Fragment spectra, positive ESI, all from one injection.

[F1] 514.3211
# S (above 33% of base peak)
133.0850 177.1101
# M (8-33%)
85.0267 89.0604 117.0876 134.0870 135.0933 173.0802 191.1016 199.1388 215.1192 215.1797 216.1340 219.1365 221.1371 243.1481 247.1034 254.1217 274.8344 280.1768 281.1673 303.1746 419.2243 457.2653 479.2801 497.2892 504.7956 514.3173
Ion formula probably C23H48NO11+. Confidence 0.58. RT = 3.8 min.
Chance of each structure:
C#CCOCCOCCOCCOCCOCCOCCOCCOCCOCCOCCO as [M+NH4]+ 0.20
CC(C)(C)OC(=O)NCCOCCOCCOCCOCCOCCOCCOCCOCCO as [M+H]+ 0.03
something else 0.77
Peaks:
514.3173 precursor
497.2892 C23H45O11+ (NH3 lost)
479.2801 C23H43O10+ (H2O + NH3 lost)
457.2653 C20H41O11+ (C3H7N lost)
419.2243 C20H35O9+ (C3H13NO2 lost)
280.1768 C12H26NO6+
254.1217 C9H20NO7+
221.1371 C10H21O5+
219.1365 C14H19O2+
215.1797 C16H23+
177.1101 C8H17O4+
173.0802 C8H13O4+
133.0850 C6H13O3+
89.0604 C4H9O2+
85.0267 C4H5O2+

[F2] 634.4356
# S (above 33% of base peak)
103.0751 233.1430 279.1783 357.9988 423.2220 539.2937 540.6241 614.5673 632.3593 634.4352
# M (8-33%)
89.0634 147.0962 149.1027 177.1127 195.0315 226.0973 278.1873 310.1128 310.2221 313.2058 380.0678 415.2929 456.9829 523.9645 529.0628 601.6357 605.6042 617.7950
Ion formula probably C29H64NO13+. This spectrum alone may not be enough to confirm it. Some main peaks are unassigned, so the spectrum may be mixed. RT = 3.8 min

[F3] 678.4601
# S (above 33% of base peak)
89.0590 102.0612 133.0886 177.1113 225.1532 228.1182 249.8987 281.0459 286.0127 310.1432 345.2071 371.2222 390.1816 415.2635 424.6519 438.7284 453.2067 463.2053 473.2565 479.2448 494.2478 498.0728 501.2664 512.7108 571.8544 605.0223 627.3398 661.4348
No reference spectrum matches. No formula scored well. Losses from the precursor: NH3 to 661.4348. Low-mass fragments fit 89.0590 C4H9O2+. Commonly read as 89.0590 (polyethylene glycol unit), though other structures fit. RT = 3.8 min

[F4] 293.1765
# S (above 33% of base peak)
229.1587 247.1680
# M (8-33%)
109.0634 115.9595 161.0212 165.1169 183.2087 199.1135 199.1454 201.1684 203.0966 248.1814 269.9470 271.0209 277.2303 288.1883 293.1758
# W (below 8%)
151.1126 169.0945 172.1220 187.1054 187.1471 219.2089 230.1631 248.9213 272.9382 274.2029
Ion formula probably C17H25O4+. RT = 3.8 min

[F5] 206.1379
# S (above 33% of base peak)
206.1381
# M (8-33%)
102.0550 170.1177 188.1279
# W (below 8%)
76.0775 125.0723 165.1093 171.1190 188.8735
Likely Dexpanthenol, CC(C)(CO)C(O)C(=O)NCCCO or a close isomer (C9H19NO4, [M+H]+). Confidence 0.73. RT = 3.9 min.
Chance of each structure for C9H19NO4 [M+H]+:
Dexpanthenol, CC(C)(CO)C(O)C(=O)NCCCO 0.41
something else 0.59
Peaks:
206.1381 precursor
188.1279 C9H18NO3+ (H2O lost)
170.1177 C9H16NO2+ (2 H2O lost)
102.0550 C4H8NO2+

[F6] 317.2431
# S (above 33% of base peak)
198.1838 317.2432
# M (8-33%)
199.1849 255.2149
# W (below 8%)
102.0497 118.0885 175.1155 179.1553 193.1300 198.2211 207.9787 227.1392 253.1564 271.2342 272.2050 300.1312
Ion formula probably C16H33N2O4+. This scan alone may not settle the call. Confidence 0.78. RT = 3.9 min.
Peaks:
317.2432 precursor
198.2211 C13H28N+
198.1838 C12H24NO+

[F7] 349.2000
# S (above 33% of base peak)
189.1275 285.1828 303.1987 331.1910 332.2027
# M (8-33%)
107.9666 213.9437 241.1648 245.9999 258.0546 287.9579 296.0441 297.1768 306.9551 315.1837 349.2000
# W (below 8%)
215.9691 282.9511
Ion formula probably C20H29O5+. RT = 4.0 min

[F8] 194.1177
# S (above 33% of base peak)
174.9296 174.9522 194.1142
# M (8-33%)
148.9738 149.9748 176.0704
Ion formula probably C11H16NO2+. RT = 4.0 min

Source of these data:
Acquired on: maXis
Preparation in this study: Skin swab extracts analysed by LC-MS/MS on a maXis qTOF instrument.
Run type: pooled QC
Dataset: skin swabs
Keywords: skin swabs, lesions
